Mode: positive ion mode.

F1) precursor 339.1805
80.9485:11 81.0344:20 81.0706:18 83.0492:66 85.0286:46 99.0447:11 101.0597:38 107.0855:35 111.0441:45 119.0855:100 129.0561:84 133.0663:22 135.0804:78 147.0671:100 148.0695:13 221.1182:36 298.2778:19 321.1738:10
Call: Small ions: 119.0855 C9H11+, 111.0441 C6H7O2+, 107.0855 C8H11+, 101.0597 C5H9O2+, 99.0447 C5H7O2+, 85.0286 C4H5O2+, 83.0492 C5H7O+, 81.0706 C6H9+. No confident formula. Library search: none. Observed at 4.4 min.

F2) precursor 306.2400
88.0757:6[C4H10NO+] 90.0923:2 95.0865:2 123.0439:5[C7H7O2+] 137.0596:3 179.1066:12[C11H15O2+] 203.1460:2 219.1744:100[C15H23O+] 220.1778:19
Call: Tentative composition C19H32NO2+. Estimated probability 0.78. Observed at 4.3 min.

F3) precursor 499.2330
85.0285:23[C4H5O2+] 97.0283:4 109.0291:1 127.0388:6[C6H7O3+] 145.0495:14[C6H9O4+] 163.0620:3 261.0707:3 261.1094:100[C13H18NaO4+] 262.1128:17 447.3530:1
Call: Tentative composition C26H36NaO8+. Estimated probability 0.87. Observed at 4.3 min.

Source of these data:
Listed for the study as a whole: Homo sapiens, Propionibacterium acnes
MS platform: Q Exactive
Preparation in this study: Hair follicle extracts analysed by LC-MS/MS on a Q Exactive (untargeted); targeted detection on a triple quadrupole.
Dataset: hair follicles propimycin detection
Tags: skin, hair follicles, antibiotics, propimycin, cyclic peptide
